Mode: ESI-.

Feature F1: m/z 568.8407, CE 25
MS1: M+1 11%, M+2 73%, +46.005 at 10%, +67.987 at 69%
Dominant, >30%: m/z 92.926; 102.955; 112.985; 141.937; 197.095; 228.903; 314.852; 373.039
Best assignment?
Likely inorganic or metal-containing ion. Elutes at 15.0 min.

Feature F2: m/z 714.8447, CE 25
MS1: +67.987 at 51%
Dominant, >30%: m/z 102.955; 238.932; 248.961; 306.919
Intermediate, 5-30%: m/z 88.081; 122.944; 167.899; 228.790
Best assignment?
Reads as salt cluster ion (C10H10O20ClNa10-). Elutes at 15.0 min.

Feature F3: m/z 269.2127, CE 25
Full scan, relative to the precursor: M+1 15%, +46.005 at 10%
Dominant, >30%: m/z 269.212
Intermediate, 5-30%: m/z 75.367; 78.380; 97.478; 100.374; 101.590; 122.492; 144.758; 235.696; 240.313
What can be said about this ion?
The ion is C16H29O3-. This scan alone may not settle the call. Elutes at 15.0 min.

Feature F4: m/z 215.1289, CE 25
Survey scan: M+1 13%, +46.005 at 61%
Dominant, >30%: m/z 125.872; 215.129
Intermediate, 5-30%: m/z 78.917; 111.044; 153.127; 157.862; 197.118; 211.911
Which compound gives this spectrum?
The ion is C11H19O4-. This scan alone may not settle the call. Elutes at 15.0 min.

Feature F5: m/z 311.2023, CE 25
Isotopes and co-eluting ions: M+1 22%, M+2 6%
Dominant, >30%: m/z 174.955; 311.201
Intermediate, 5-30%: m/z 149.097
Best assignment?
Ion C21H27O2-, likely [M-H]- of C21H28O2; structure open. Elutes at 15.1 min.

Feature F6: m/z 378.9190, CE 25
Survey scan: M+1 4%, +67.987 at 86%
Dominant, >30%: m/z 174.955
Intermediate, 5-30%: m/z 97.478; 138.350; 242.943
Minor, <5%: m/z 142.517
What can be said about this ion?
Likely inorganic or metal-containing ion. Elutes at 15.1 min.

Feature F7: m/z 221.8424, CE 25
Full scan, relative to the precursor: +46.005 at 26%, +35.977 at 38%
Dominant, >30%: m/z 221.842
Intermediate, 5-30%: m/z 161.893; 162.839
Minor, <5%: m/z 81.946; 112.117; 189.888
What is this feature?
Likely inorganic or metal-containing ion. Elutes at 15.1 min.

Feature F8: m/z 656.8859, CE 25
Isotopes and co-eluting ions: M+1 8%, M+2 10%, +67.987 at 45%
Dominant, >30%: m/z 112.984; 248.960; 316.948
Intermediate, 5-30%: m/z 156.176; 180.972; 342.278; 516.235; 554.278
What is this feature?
Likely inorganic or metal-containing ion. Elutes at 15.1 min.

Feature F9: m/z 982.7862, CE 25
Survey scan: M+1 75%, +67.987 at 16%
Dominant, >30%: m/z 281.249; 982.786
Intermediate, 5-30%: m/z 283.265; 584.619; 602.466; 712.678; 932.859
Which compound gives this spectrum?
Ion C57H109NO9P-, likely [M-H]- of C57H110NO9P; structure open. This scan alone may not settle the call. Elutes at 15.1 min.
Assigned peaks: 982.786 C57H109NO9P- (precursor) | 283.265 C18H35O2- | 281.249 C18H33O2-

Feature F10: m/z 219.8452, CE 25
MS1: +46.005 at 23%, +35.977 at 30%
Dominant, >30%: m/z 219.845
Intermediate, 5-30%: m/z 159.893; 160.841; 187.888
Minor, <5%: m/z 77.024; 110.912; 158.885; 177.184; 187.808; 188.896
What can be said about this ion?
Likely inorganic or metal-containing ion. Elutes at 15.1 min.

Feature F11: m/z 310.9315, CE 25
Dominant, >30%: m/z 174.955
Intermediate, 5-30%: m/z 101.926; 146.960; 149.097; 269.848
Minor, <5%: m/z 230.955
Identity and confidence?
Likely inorganic or metal-containing ion. The spectrum may be mixed. Elutes at 15.1 min.

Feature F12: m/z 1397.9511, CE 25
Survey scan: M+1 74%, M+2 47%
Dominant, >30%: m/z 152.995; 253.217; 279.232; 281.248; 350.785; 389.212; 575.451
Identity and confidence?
Tentative composition C77H139O17P2-. Elutes at 15.1 min.
Assigned peaks: 389.212 C26H29O3- | 281.248 C18H33O2- | 279.232 C18H31O2- | 253.217 C16H29O2-

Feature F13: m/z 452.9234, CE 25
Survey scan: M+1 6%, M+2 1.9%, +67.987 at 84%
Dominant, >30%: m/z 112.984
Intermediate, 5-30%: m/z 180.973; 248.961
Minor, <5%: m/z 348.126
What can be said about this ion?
Likely inorganic or metal-containing ion. Elutes at 15.1 min.

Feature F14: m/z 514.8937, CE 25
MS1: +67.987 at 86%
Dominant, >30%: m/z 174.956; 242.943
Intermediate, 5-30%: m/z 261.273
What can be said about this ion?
Likely inorganic or metal-containing ion. This scan alone may not settle the call. Elutes at 15.1 min.

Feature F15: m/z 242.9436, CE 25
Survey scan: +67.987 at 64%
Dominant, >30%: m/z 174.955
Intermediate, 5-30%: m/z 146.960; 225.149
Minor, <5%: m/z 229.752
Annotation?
Likely inorganic or metal-containing ion. Elutes at 15.1 min.

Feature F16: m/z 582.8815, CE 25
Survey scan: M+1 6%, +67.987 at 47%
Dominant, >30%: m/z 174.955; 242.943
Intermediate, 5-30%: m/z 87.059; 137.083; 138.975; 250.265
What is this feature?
Likely inorganic or metal-containing ion. Elutes at 15.1 min.

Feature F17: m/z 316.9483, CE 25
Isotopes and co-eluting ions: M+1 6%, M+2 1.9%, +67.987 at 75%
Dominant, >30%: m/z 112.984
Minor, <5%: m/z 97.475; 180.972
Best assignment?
Reads as salt cluster ion (C5HO6F6Na2-). Elutes at 15.1 min.

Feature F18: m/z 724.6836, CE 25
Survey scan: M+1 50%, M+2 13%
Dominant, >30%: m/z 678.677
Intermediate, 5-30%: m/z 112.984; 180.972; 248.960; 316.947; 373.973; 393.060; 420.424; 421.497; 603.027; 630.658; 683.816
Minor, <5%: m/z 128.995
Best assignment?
Tentative composition C45H90NO5-. Class: Sphingolipids. Elutes at 15.1 min.
Assigned peaks: 678.677 C44H88NO3- (CH2O2 lost)

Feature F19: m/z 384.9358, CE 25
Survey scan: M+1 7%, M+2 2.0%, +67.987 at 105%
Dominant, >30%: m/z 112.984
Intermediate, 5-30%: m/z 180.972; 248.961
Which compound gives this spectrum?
Reads as salt cluster ion (C6O6F9Na2-). Elutes at 15.2 min.

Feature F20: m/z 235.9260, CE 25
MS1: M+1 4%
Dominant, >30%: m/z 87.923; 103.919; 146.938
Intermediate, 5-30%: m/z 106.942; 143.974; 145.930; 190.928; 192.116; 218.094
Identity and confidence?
Likely inorganic or metal-containing ion. Elutes at 15.2 min.

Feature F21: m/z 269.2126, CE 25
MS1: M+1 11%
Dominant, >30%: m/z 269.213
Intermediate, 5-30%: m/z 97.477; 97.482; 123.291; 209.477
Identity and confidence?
The ion is C16H29O3-. This scan alone may not settle the call. Elutes at 15.2 min.

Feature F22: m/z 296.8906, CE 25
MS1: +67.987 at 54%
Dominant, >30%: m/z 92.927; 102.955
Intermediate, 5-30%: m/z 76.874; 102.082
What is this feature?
Likely inorganic or metal-containing ion. Elutes at 15.2 min.

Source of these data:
Mass spectrometer: Thermo Q Exactive Orbitrap
Method: negative ion mode
Run type: pooled QC
Run details: material: Renal cancer cells (RCC4); sample source: Renal cancer cells (RCC4) Factor Value[Ion
Project: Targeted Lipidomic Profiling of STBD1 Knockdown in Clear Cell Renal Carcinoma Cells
